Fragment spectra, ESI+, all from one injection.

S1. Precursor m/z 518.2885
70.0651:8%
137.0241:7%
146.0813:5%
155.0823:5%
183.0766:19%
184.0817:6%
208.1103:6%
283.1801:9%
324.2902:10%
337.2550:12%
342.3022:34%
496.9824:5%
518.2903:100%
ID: Composition C27H45KNO6+; not identified further. Another ion of the same compound would help confirm this. RT 8.1 min.

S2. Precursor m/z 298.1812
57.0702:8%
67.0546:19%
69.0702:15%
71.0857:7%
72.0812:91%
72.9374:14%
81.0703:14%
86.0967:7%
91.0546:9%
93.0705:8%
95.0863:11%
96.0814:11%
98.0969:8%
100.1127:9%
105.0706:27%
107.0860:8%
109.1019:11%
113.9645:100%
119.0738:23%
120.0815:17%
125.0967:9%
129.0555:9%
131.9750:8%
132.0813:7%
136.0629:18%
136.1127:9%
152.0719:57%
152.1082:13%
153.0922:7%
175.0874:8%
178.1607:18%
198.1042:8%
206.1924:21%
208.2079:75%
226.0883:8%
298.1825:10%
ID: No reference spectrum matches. No formula scored well. Fragments with one fitting formula: 136.1127 C9H14N+, 132.0813 C9H10N+, 125.0967 C8H13O+, 120.0815 C8H10N+, 109.1019 C8H13+, 107.0860 C8H11+, 105.0706 C8H9+, 100.1127 C6H14N+, 98.0969 C6H12N+, 96.0814 C6H10N+, 93.0705 C7H9+, 91.0546 C7H7+, 86.0967 C5H12N+, 81.0703 C6H9+, 72.0812 C4H10N+, 71.0857 C5H11+, 69.0702 C5H9+, 67.0546 C5H7+, 57.0702 C4H9+. Often a marker: 120.0815 (phenylalanine immonium); isomers are possible. RT 8.1 min.

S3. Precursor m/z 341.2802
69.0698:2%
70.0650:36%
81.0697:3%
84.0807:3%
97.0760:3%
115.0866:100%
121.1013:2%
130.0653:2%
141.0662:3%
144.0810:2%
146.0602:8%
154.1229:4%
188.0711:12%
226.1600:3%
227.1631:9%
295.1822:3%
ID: Tentatively the lipid FA 14:1 amide of ornithine (C19H36N2O3, [M+H]+). RT 8.2 min.
Assigned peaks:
- m/z 70.0650 C4H8N+
- m/z 115.0866 C5H11N2O+
- m/z 146.0602 C9H8NO+
- m/z 154.1229 C9H16NO+

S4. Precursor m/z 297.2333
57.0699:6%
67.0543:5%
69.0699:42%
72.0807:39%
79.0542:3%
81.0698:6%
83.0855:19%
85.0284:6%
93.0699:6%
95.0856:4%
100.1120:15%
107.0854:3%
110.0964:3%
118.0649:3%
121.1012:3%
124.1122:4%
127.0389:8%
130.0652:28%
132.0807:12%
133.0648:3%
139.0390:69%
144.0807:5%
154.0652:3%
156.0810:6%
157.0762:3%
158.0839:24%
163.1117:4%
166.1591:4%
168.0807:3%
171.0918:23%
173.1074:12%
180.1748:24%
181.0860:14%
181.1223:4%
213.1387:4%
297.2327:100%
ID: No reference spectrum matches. No formula scored well. Fragments with one fitting formula: 173.1074 C11H13N2+, 171.0918 C11H11N2+, 166.1591 C11H20N+, 156.0810 C11H10N+, 144.0807 C10H10N+, 132.0807 C9H10N+, 130.0652 C9H8N+, 124.1122 C8H14N+, 100.1120 C6H14N+, 95.0856 C7H11+, 93.0699 C7H9+, 85.0284 C4H5O2+, 83.0855 C6H11+, 81.0698 C6H9+, 72.0807 C4H10N+, 69.0699 C5H9+, 67.0543 C5H7+, 57.0699 C4H9+. Often a marker: 130.0652 (indole methylene); isomers are possible. RT 8.2 min.

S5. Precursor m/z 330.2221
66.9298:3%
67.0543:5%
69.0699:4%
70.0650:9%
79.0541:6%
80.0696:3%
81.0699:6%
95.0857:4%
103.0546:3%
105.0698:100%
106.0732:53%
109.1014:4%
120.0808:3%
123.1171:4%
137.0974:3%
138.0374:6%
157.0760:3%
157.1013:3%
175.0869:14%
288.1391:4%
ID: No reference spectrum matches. Tentative formulas, best first: C16H32N3O2S+, score 0.08. Fragments with one fitting formula: 105.0698 C8H9+, 81.0699 C6H9+, 79.0541 C6H7+, 70.0650 C4H8N+. RT 8.2 min.

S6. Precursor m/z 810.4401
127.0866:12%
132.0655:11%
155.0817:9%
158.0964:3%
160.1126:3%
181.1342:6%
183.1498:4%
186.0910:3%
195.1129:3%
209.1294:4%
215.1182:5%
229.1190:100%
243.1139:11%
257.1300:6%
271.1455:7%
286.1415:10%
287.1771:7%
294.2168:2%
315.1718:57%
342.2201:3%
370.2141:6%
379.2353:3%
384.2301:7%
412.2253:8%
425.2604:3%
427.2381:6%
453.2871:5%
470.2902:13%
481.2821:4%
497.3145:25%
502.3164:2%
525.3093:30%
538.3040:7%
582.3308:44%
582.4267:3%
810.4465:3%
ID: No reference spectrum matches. No formula scored well. Fragments with one fitting formula: 155.0817 C7H11N2O2+, 132.0655 C5H10NO3+, 127.0866 C6H11N2O+. RT 8.1 min.

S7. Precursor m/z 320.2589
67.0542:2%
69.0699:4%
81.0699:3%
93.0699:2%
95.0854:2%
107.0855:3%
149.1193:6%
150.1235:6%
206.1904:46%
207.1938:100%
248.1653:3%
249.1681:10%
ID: Composition C20H34NO2+; not identified further. Some main peaks are unassigned, so the spectrum may be mixed. RT 8.2 min.

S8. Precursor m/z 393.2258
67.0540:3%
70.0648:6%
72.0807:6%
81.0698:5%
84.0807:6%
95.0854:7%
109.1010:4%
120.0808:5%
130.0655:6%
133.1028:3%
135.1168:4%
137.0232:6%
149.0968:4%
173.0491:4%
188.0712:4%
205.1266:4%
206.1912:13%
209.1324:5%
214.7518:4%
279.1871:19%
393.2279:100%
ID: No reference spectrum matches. No formula scored well. Fragments with one fitting formula: 149.0968 C10H13O+, 135.1168 C10H15+, 130.0655 C9H8N+, 120.0808 C8H10N+, 109.1010 C8H13+, 95.0854 C7H11+, 84.0807 C5H10N+, 81.0698 C6H9+, 72.0807 C4H10N+, 70.0648 C4H8N+, 67.0540 C5H7+. Often a marker: 130.0655 (indole methylene), 120.0808 (phenylalanine immonium), 84.0807 (lysine or pipecolate immonium); isomers are possible. RT 8.2 min.

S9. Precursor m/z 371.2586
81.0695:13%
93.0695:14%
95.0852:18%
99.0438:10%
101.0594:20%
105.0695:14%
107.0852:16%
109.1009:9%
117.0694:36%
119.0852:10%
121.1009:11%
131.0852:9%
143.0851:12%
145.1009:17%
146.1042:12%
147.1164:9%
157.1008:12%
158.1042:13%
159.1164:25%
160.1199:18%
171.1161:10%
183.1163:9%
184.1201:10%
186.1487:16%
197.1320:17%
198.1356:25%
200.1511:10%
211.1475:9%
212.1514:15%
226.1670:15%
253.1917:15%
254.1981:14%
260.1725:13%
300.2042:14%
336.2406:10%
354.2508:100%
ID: Ion formula probably C24H35O3+. Some main peaks are unassigned, so the spectrum may be mixed. RT 8.2 min.

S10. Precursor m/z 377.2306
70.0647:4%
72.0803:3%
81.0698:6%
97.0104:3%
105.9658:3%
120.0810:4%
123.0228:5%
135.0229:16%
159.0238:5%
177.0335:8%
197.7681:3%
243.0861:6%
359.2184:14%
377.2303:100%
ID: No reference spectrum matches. No formula scored well. Fragments with one fitting formula: 120.0810 C8H10N+, 81.0698 C6H9+, 72.0803 C4H10N+, 70.0647 C4H8N+. Often a marker: 120.0810 (phenylalanine immonium), 70.0647 (proline immonium); isomers are possible. RT 8.2 min.

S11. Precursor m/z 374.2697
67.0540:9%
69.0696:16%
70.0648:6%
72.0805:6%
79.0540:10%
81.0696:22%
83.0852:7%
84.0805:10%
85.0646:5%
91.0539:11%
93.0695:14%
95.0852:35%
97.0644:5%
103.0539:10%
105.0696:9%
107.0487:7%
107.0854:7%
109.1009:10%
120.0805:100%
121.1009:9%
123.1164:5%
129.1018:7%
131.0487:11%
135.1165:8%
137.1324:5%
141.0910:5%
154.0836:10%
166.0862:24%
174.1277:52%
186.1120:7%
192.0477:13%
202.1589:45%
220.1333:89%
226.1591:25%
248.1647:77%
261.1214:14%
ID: Probably FA 14:1 amide of phenylalanine, C23H35NO3, as [M+H]+. RT 8.2 min.
Assigned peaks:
- m/z 67.0540 C5H7+
- m/z 69.0696 C5H9+
- m/z 70.0648 C4H8N+
- m/z 72.0805 C4H10N+
- m/z 79.0540 C6H7+
- m/z 81.0696 C6H9+
- m/z 83.0852 C6H11+
- m/z 84.0805 C5H10N+
- m/z 85.0646 C5H9O+
- m/z 91.0539 C7H7+
- m/z 93.0695 C7H9+
- m/z 95.0852 C7H11+
- m/z 97.0644 C6H9O+
- m/z 103.0539 C8H7+
- m/z 105.0696 C8H9+
- m/z 107.0487 C7H7O+
- m/z 107.0854 C8H11+
- m/z 109.1009 C8H13+
- m/z 120.0805 C8H10N+
- m/z 121.1009 C9H13+
- m/z 123.1164 C9H15+
- m/z 131.0487 C9H7O+
- m/z 135.1165 C10H15+
- m/z 137.1324 C10H17+
- m/z 141.0910 C8H13O2+
- m/z 166.0862 C9H12NO2+
- m/z 174.1277 C12H16N+
- m/z 186.1120 C9H16NO3+
- m/z 202.1589 C14H20N+
- m/z 220.1333 C13H18NO2+
- m/z 226.1591 C16H20N+
- m/z 248.1647 C15H22NO2+

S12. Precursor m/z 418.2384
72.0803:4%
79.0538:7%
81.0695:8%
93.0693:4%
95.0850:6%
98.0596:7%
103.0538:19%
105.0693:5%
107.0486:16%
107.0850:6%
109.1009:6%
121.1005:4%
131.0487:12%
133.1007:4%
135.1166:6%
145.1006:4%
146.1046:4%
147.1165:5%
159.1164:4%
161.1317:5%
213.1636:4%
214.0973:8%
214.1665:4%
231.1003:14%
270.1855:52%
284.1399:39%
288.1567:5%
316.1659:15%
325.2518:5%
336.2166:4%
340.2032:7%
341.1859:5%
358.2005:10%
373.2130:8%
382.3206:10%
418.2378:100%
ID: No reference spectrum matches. No formula scored well. Fragments with one fitting formula: 159.1164 C12H15+, 147.1165 C11H15+, 135.1166 C10H15+, 133.1007 C10H13+, 109.1009 C8H13+, 107.0850 C8H11+, 105.0693 C8H9+, 103.0538 C8H7+, 95.0850 C7H11+, 93.0693 C7H9+, 81.0695 C6H9+, 79.0538 C6H7+, 72.0803 C4H10N+. RT 8.1 min.

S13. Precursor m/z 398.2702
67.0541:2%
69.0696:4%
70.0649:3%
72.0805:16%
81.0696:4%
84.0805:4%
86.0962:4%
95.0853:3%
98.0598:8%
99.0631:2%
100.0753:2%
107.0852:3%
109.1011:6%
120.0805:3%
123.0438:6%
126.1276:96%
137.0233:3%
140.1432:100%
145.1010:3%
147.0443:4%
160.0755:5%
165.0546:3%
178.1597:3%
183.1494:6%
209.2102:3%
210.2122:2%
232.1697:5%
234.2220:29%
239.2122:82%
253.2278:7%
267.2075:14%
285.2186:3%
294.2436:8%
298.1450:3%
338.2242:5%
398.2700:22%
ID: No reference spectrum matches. No formula scored well. Fragments with one fitting formula: 140.1432 C9H18N+, 126.1276 C8H16N+, 109.1011 C8H13+, 72.0805 C4H10N+. RT 8.1 min.

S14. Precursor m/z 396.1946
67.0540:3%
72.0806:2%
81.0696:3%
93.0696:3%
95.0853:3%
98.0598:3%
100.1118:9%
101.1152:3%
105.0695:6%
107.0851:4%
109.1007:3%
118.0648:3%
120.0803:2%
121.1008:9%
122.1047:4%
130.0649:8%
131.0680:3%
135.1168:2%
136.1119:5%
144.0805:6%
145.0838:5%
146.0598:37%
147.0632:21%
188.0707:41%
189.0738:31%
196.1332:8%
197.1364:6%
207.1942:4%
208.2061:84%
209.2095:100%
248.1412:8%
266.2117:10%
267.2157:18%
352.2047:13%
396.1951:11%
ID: Composition C25H27NNaO2+; not identified further. Another ion of the same compound would help confirm this. RT 8.1 min.

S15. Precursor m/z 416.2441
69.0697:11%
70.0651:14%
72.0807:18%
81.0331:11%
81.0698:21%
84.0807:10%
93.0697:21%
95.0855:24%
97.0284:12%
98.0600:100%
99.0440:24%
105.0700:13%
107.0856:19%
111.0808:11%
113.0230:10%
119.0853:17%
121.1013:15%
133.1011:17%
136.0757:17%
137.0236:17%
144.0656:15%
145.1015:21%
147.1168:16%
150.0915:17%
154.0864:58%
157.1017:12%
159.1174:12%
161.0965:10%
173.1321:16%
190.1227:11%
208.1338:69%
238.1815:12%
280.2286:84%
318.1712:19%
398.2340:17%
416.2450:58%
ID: Ion formula probably C24H34NO5+. RT 8.2 min.
Assigned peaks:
- m/z 69.0697 C5H9+
- m/z 70.0651 C4H8N+
- m/z 72.0807 C4H10N+
- m/z 81.0331 C5H5O+
- m/z 81.0698 C6H9+
- m/z 84.0807 C5H10N+
- m/z 93.0697 C7H9+
- m/z 95.0855 C7H11+
- m/z 97.0284 C5H5O2+
- m/z 98.0600 C5H8NO+
- m/z 99.0440 C5H7O2+
- m/z 105.0700 C8H9+
- m/z 107.0856 C8H11+
- m/z 111.0808 C7H11O+
- m/z 113.0230 C5H5O3+
- m/z 119.0853 C9H11+
- m/z 121.1013 C9H13+
- m/z 133.1011 C10H13+
- m/z 136.0757 C8H10NO+
- m/z 137.0236 C7H5O3+
- m/z 144.0656 C6H10NO3+
- m/z 145.1015 C11H13+
- m/z 147.1168 C11H15+
- m/z 150.0915 C9H12NO+
- m/z 154.0864 C8H12NO2+
- m/z 157.1017 C12H13+
- m/z 159.1174 C12H15+
- m/z 161.0965 C11H13O+
- m/z 173.1321 C13H17+
- m/z 190.1227 C12H16NO+
- m/z 208.1338 C12H18NO2+
- m/z 318.1712 C18H24NO4+
- m/z 398.2340 C24H32NO4+
- m/z 416.2450 precursor

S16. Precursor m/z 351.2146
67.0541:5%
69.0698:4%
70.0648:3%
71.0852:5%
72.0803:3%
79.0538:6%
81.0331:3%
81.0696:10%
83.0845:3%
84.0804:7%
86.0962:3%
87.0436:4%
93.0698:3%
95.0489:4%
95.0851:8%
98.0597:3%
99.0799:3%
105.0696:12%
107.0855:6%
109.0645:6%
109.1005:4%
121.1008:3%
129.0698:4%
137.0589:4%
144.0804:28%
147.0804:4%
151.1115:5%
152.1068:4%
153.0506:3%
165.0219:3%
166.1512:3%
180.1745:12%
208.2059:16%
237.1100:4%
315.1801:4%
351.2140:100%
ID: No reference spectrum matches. No formula scored well. Fragments with one fitting formula: 152.1068 C9H14NO+, 144.0804 C10H10N+, 129.0698 C10H9+, 121.1008 C9H13+, 109.1005 C8H13+, 107.0855 C8H11+, 105.0696 C8H9+, 95.0851 C7H11+, 93.0698 C7H9+, 87.0436 C4H7O2+, 86.0962 C5H12N+, 84.0804 C5H10N+, 81.0696 C6H9+, 79.0538 C6H7+, 72.0803 C4H10N+, 71.0852 C5H11+, 70.0648 C4H8N+, 69.0698 C5H9+, 67.0541 C5H7+. Often a marker: 84.0804 (lysine or pipecolate immonium); isomers are possible. RT 8.1 min.

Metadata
Organism or sample type: Burkholderia
Acquired on: Orbitrap ID-X
Run details: medium: 2S4G; extract: butanol; method: Orbitrap ID-X LC-MS/MS
Dataset: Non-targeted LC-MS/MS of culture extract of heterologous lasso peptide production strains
